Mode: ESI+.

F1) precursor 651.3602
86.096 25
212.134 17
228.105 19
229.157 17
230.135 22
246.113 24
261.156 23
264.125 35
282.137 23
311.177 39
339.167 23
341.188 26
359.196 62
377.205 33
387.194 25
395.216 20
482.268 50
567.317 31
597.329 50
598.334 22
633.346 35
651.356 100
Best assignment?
Losses from the precursor: H2O to 633.346, 3 H2O to 597.329. Peaks explained: 633.346 C32H49N4O9+, 597.329 C32H45N4O7+, 482.268 C20H40N3O10+, 377.205 C20H29N2O5+, 359.196 C20H27N2O4+, 86.096 C5H12N+. C32H51N4O10+; most likely C32H50N4O10 as [M+H]+. No structure assigned. Likely class: Carboxylic acids and derivatives. (p = 0.88). It comes off at 3.2 min.
Possible structures for C32H50N4O10 [M+H]+ (probability): CC(C)CC(NC(=O)C(Cc1ccccc1)NCC(=O)C(O)C(O)C(O)CO)C(=O)NC(CC(C)C)C(=O)N1CCCC1C(=O)O (in silico): 0.18; other: 0.82

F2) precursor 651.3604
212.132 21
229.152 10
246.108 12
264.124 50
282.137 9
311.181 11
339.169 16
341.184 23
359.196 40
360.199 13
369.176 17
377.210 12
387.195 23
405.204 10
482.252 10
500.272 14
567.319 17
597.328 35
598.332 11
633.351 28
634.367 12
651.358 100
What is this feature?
Losses from the precursor: 3 H2O to 597.328. C32H51N4O10+; most likely C32H50N4O10 as [M+H]+. No structure assigned. Likely class: Carboxylic acids and derivatives. A better scan would help confirm this. (p = 0.88). It comes off at 3.2 min.
Possible structures for C32H50N4O10 [M+H]+ (probability): CC(C)CC(NC(=O)C(Cc1ccccc1)NCC(=O)C(O)C(O)C(O)CO)C(=O)NC(CC(C)C)C(=O)N1CCCC1C(=O)O (in silico): 0.14; other: 0.86

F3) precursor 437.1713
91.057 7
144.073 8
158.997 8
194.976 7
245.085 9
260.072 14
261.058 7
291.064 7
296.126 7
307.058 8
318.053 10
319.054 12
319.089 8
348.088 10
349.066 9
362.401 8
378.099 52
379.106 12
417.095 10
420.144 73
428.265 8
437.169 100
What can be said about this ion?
Losses from the precursor: NH3 to 420.144. Assigned ions: 420.144 C24H22NO6+, 296.126 C18H18NO3+, 291.064 C18H11O4+. Ion formula probably C24H25N2O6+. It comes off at 3.2 min.

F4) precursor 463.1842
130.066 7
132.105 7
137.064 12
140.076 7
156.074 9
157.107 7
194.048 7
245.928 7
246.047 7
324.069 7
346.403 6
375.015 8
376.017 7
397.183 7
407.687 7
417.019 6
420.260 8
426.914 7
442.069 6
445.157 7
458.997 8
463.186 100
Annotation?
Ion formula probably C24H28N2NaO6+. A better scan would help confirm this. It comes off at 3.4 min.

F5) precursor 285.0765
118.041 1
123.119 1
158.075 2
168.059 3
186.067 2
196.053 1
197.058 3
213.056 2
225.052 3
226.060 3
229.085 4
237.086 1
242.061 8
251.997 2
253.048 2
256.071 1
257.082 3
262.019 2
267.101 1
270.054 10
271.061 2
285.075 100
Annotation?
Losses from the precursor: CO to 257.082. Fragments: 257.082 C15H13O4+, 229.085 C14H13O3+. Composition C16H13O5+; not identified further. It comes off at 3.4 min.

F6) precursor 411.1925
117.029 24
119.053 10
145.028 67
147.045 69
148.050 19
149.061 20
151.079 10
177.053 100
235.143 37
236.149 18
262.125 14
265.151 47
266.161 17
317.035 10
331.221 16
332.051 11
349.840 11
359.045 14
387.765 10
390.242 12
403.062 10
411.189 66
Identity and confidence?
C23H27N2O5+; most likely C23H26N2O5 as [M+H]+. No structure assigned. It comes off at 3.4 min.

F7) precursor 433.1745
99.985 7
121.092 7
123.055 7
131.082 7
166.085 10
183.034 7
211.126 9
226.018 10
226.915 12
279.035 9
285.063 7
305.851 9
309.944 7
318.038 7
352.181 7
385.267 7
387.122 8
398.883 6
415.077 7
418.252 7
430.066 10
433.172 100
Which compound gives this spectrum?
Composition C23H26N2NaO5+; not identified further. Another ion of the same compound would help confirm this. It comes off at 3.4 min.

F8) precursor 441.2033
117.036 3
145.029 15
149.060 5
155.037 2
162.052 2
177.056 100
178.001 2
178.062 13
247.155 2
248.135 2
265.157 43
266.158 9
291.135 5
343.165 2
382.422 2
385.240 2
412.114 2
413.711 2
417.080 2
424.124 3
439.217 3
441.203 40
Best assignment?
Composition C24H29N2O6+; not identified further. A better scan would help confirm this. It comes off at 3.4 min.

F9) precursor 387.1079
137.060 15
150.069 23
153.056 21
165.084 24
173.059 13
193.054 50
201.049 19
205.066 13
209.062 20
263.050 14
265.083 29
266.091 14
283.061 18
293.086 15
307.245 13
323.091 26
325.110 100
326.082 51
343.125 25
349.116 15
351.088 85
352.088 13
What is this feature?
Losses from the precursor: CH2O2 + H2O to 323.091. Composition C20H19O8+; not identified further. A better scan would help confirm this. Some main peaks are unassigned, so the spectrum may be mixed. It comes off at 3.5 min.

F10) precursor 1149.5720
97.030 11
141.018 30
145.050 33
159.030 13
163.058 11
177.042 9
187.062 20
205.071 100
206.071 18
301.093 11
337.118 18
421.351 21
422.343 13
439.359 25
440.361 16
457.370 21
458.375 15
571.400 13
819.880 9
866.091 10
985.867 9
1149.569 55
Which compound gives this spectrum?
Composition C55H89O25+; not identified further. It comes off at 3.5 min.

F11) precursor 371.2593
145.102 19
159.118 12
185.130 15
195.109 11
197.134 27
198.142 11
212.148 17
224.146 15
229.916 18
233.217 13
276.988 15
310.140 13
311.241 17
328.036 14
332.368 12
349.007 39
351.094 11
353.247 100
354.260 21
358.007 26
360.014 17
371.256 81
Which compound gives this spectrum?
Losses from the precursor: H2O to 353.247. Peaks explained: 353.247 C24H33O2+, 145.102 C11H13+. Ion formula probably C24H35O3+. Some main peaks are unassigned, so the spectrum may be mixed. It comes off at 3.6 min.

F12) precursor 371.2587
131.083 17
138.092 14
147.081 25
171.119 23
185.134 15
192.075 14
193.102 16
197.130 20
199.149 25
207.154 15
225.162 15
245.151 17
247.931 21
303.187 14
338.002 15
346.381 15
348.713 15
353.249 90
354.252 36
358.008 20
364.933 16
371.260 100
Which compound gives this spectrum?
By mass alone: 138.092 C8H12NO+. Formula: undetermined. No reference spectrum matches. It comes off at 3.6 min.

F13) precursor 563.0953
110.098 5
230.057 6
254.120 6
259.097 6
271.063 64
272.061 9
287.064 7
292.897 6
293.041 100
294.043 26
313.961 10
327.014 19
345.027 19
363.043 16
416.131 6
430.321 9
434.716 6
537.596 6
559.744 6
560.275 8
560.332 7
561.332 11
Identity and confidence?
Ion formula probably C30H20NaO10+. (p = 0.78). It comes off at 3.7 min.

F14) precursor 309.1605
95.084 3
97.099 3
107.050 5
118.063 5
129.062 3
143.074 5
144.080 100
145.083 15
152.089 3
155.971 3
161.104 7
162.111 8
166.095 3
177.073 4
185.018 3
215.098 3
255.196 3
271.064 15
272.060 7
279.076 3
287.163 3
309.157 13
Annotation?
C19H21N2O2+; most likely C19H20N2O2 as [M+H]+. No structure assigned. Likely class: Indoles and derivatives. (p = 0.84). It comes off at 3.8 min.
Possible structures for C19H20N2O2 [M+H]+ (probability): 3-(2-hydroxyphenyl)-N-[2-(1H-indol-3-yl)ethyl]propanamide, O=C(CCc1ccccc1O)NCCc1c[nH]c2ccccc12: 0.04; N-[2-(1H-indol-3-yl)ethyl]-2-(4-methylphenoxy)acetamide, Cc1ccc(OCC(=O)NCCc2c[nH]c3ccccc23)cc1: 0.04; 3-(4-hydroxyphenyl)-N-[2-(1H-indol-3-yl)ethyl]propanamide, O=C(CCc1ccc(O)cc1)NCCc1c[nH]c2ccccc12 (in silico): 0.04; other: 0.88

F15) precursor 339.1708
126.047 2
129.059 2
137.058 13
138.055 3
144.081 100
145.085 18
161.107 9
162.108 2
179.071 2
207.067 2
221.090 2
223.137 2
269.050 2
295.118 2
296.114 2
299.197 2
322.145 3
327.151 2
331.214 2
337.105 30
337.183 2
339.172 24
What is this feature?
C20H23N2O3+; most likely C20H22N2O3 as [M+H]+. No structure assigned. A better scan would help confirm this. (p = 0.75). It comes off at 3.8 min.

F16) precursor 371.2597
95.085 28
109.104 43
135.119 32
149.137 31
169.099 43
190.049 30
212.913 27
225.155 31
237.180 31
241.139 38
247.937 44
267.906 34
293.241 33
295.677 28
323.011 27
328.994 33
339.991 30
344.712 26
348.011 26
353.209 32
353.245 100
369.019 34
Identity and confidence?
Composition C24H35O3+; not identified further. A better scan would help confirm this. Some main peaks are unassigned, so the spectrum may be mixed. It comes off at 3.9 min.

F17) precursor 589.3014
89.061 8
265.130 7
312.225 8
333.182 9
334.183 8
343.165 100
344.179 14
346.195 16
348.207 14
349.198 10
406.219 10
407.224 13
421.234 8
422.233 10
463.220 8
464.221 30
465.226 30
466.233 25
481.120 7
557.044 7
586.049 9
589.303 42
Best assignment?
Ion formula probably C33H41N4O6+. Likely class: Tetrapyrroles and derivatives. (p = 0.64). It comes off at 4.1 min.
Possible structures for C33H40N4O6 [M+H]+ (probability): C=CC1=C(C)C(CC2=NC(=Cc3[nH]c(CC4NC(=O)C(C)=C4CC)c(C)c3CCC(=O)O)C(CCC(=O)O)=C2C)NC1=O: 0.45; other: 0.55

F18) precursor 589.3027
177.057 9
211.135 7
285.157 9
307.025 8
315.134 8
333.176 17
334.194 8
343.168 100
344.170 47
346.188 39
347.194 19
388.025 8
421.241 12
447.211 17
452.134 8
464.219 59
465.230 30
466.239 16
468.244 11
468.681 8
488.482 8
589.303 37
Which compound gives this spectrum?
Fragments: 466.239 C31H32NO3+, 343.168 C24H23O2+, 333.176 C13H25N4O6+. Ion formula probably C33H41N4O6+. Likely class: Tetrapyrroles and derivatives. (p = 0.69). It comes off at 4.1 min.
Possible structures for C33H40N4O6 [M+H]+ (probability): C=CC1=C(C)C(CC2=NC(=Cc3[nH]c(CC4NC(=O)C(C)=C4CC)c(C)c3CCC(=O)O)C(CCC(=O)O)=C2C)NC1=O: 0.43; C=CC1=C(C)C(=O)NC1CC1=NC(=Cc2[nH]c(CC3NC(=O)C(CC)=C3C)c(C)c2CCC(=O)O)C(CCC(=O)O)=C1C: 0.04; other: 0.53

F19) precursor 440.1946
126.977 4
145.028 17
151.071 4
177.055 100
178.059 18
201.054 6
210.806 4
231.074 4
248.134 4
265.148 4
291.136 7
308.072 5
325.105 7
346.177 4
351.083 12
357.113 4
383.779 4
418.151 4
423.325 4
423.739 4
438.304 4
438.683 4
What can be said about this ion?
Ion formula probably C21H30NO9+. A better scan would help confirm this. (p = 0.71). It comes off at 4.1 min.

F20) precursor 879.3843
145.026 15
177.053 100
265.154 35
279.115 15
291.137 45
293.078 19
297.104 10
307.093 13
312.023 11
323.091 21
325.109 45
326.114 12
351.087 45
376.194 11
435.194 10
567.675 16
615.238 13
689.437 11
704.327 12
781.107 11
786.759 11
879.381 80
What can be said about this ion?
C48H55N4O12+; most likely C48H54N4O12 as [M+H]+. No structure assigned. A better scan would help confirm this. (p = 0.76). It comes off at 4.1 min.

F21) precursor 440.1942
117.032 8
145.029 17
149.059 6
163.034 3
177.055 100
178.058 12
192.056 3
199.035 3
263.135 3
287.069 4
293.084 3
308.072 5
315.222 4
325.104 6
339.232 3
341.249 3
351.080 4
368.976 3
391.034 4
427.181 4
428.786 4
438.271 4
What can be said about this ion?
Ion formula probably C21H30NO9+. A better scan would help confirm this. (p = 0.70). It comes off at 4.1 min.

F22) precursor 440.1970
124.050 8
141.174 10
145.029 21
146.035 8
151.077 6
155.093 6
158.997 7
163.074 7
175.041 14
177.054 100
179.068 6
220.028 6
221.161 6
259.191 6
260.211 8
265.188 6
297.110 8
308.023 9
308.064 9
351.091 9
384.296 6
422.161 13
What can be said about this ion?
By mass alone: 124.050 C5H6N3O+. Formula: undetermined. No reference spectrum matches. It comes off at 4.1 min.

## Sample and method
Organism: Homo sapiens
Mass spectrometer: impact
Preparation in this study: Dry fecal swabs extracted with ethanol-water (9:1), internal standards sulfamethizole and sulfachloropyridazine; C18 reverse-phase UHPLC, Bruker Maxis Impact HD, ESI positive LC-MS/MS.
Time: day 0
Material: feces
Clinical group: healthy
Method: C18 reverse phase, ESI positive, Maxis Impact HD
Extract: ethanol-water (9:1)
Project: Malawi Legume Study
